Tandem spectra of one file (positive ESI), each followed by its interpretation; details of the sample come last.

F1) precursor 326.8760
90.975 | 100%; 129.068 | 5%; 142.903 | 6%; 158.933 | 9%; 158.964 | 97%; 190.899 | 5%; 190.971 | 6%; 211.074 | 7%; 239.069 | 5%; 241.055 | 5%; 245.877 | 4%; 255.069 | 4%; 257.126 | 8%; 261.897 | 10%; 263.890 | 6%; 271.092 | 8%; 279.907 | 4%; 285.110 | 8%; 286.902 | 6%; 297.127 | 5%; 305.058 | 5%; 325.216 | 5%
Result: Likely inorganic or metal-containing ion. Elutes at 843 s.

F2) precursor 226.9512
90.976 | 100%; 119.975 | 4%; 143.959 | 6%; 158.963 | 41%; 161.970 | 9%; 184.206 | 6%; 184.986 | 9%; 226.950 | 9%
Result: Likely inorganic or metal-containing ion. Elutes at 844 s.

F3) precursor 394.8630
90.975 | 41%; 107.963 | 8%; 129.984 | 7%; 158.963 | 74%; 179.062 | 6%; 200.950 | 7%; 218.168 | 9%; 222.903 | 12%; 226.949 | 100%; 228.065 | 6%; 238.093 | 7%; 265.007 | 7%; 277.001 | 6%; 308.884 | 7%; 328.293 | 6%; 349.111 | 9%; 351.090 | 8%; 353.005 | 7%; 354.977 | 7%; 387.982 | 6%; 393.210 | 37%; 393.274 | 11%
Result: Likely inorganic or metal-containing ion. Elutes at 848 s.

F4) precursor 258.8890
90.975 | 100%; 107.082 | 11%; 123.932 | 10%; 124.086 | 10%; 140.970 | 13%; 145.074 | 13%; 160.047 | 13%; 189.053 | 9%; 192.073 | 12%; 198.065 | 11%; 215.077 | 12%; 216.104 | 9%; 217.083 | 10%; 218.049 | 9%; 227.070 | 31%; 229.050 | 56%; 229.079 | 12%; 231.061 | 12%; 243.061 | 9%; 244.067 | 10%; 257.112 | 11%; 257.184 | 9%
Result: Reads as salt cluster ion (CH5O4Cl2Na3K+). This scan alone may not settle the call. Elutes at 851 s.

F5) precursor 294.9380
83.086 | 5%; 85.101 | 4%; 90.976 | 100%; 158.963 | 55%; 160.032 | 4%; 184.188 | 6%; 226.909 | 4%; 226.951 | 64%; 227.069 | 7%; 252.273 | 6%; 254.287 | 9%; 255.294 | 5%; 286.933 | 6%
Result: Likely inorganic or metal-containing ion. Elutes at 854 s.

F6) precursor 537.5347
281.293 | 11% = C18H37N2+; 282.278 | 100% = C18H36NO+; 283.282 | 17%; 284.287 | 4%; 299.305 | 19% = C18H39N2O+; 300.309 | 4%; 537.534 | 47% = C34H69N2O2+ precursor
Result: [M+H]+ of C34H68N2O2; a weak lead is N-[2-(hexadecanoylamino)ethyl]hexadecanamide, CCCCCCCCCCCCCCCC(=O)NCCNC(=O)CCCCCCCCCCCCCCC or something close to it. Class: Fatty Acyls. Elutes at 855 s.
Candidates for C34H68N2O2 [M+H]+, with the chance of each: 0.68 N-[2-(hexadecanoylamino)ethyl]hexadecanamide, CCCCCCCCCCCCCCCC(=O)NCCNC(=O)CCCCCCCCCCCCCCC; 0.32 not listed

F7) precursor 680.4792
158.962 | 5%; 226.945 | 7%; 307.111 | 5%; 327.075 | 23% = C18H16O4P+; 383.136 | 10% = C22H24O4P+; 384.144 | 10%; 439.154 | 5%; 439.200 | 45% = C26H32O4P+; 440.205 | 19%; 495.264 | 54% = C30H40O4P+ loss of C12H27N; 496.132 | 5%; 496.238 | 9%; 496.270 | 18%; 551.328 | 54% = C34H48O4P+ loss of C8H19N; 552.328 | 23%; 607.390 | 54% = C38H56O4P+ loss of C4H11N; 608.401 | 25%; 609.409 | 5% = C38H58O4P+ loss of C4H9N; 663.456 | 100% = C42H64O4P+ loss of NH3; 664.460 | 56%; 665.448 | 9%; 677.424 | 6%
Result: Likely Tris(2,4-di-tert-butylphenyl)phosphate, CC(C)(C)c1ccc(OP(=O)(Oc2ccc(C(C)(C)C)cc2C(C)(C)C)Oc2ccc(C(C)(C)C)cc2C(C)(C)C)c(C(C)(C)C)c1 (C42H63O4P, [M+NH4]+). Class: Organic phosphoric acids and derivatives. Elutes at 859 s.
Candidates for C42H63O4P [M+NH4]+, with the chance of each: 0.82 Tris(2,4-di-tert-butylphenyl)phosphate, CC(C)(C)c1ccc(OP(=O)(Oc2ccc(C(C)(C)C)cc2C(C)(C)C)Oc2ccc(C(C)(C)C)cc2C(C)(C)C)c(C(C)(C)C)c1; 0.18 not listed

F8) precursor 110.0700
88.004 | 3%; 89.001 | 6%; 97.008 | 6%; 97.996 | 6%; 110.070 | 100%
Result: C5H8N3+; most likely C5H7N3 as [M+H]+. No structure assigned. Elutes at 861 s.

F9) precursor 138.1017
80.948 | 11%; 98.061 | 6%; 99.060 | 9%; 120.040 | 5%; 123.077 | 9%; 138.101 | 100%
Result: Composition C7H12N3+; not identified further. This scan alone may not settle the call. Elutes at 863 s.

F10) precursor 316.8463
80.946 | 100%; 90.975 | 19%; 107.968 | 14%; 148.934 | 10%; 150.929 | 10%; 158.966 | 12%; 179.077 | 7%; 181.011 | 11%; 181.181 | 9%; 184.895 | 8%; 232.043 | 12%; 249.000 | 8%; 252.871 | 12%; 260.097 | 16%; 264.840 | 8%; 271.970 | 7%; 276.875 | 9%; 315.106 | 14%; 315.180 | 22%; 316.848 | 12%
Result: Likely inorganic or metal-containing ion. This scan alone may not settle the call. Elutes at 863 s.

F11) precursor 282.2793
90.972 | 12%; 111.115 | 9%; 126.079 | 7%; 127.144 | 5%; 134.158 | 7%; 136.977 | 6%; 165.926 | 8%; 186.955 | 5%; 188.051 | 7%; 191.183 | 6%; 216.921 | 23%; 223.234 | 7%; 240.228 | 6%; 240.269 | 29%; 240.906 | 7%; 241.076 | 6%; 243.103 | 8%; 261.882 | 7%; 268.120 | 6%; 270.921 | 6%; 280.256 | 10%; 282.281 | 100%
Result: Mass differences fit C2H2O to 240.269. Fragments with one fitting formula: 111.115 C8H15+. Elutes at 864 s.

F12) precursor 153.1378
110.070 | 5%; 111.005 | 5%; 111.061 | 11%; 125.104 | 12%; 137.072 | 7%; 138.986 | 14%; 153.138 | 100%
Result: Best ion formula, uncertain: C9H17N2+. This scan alone may not settle the call. Elutes at 864 s.

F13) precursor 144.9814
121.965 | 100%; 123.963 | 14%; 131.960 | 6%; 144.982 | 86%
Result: Likely inorganic or metal-containing ion. Elutes at 870 s.

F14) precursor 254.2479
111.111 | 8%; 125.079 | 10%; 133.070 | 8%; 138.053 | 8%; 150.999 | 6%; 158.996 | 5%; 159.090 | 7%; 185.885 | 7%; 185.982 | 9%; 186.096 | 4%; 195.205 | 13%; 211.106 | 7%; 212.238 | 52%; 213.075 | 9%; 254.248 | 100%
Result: Composition C16H32NO+; not identified further. This scan alone may not settle the call. Elutes at 870 s.

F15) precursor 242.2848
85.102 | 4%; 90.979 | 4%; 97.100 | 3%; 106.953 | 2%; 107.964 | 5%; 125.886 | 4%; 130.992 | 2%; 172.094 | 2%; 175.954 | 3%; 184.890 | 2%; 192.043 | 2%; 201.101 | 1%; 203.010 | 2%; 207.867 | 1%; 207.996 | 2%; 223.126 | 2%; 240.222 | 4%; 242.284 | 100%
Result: Best ion formula, uncertain: C16H36N+. Elutes at 871 s.

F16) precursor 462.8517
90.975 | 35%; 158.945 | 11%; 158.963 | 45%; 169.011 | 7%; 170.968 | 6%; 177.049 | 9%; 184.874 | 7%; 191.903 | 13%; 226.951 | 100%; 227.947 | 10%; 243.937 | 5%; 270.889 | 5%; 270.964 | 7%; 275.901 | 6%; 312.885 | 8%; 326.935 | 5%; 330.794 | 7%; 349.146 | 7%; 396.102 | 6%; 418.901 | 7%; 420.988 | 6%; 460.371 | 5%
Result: Likely inorganic or metal-containing ion. Elutes at 871 s.

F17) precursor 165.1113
84.063 | 15%; 121.973 | 10%; 123.088 | 11% = C5H12N2Na+ loss of CH2N2; 124.087 | 43% = C6H10N3+ loss of H4NNa; 125.080 | 32%; 125.105 | 14% = C5H14N2Na+ loss of CN2; 137.106 | 5%; 139.084 | 7%; 147.088 | 9%; 148.085 | 30%; 149.075 | 10%; 165.111 | 100% = C6H14N4Na+ precursor
Result: Best ion formula, uncertain: C6H14N4Na+. The call may need more than this one scan. Elutes at 873 s.

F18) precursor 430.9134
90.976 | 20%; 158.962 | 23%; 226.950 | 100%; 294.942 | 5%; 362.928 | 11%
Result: Likely inorganic or metal-containing ion. Elutes at 873 s.

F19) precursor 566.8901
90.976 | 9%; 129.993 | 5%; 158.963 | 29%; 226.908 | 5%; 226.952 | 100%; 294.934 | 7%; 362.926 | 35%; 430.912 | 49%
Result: Likely inorganic or metal-containing ion. Elutes at 873 s.

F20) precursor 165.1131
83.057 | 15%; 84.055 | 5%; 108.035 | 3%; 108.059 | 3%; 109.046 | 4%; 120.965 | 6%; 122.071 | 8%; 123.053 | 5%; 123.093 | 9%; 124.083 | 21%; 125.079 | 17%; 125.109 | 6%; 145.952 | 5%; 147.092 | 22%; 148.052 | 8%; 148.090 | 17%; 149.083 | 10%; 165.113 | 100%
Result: Composition C8H13N4+; not identified further. This scan alone may not settle the call. Elutes at 876 s.

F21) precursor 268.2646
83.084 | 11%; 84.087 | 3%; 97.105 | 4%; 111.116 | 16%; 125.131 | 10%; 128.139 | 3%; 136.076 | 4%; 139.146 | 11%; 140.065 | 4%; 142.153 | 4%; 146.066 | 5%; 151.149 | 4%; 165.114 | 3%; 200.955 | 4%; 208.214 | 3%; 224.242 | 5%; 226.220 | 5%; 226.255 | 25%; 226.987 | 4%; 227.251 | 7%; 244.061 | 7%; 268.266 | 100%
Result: Mass differences fit C2H2O to 226.255. Fragments with one fitting formula: 111.116 C8H15+, 83.084 C6H11+. Elutes at 876 s.

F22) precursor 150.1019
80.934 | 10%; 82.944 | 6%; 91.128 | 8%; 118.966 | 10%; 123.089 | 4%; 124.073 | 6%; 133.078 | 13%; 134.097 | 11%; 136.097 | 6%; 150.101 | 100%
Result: Composition C8H12N3+; not identified further. This scan alone may not settle the call. Elutes at 876 s.

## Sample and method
Organism: Citrus sinensis
Instrument: maXis 4G
Study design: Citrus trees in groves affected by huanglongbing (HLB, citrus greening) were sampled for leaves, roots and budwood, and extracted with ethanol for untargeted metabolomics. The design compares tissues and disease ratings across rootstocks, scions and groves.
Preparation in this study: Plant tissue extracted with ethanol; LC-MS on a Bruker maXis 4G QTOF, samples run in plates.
This injection: strain: Hamlin; genotype: rootstock: Swingle; health: Sick; hlb disease rating: 3.5; material: Roots
Data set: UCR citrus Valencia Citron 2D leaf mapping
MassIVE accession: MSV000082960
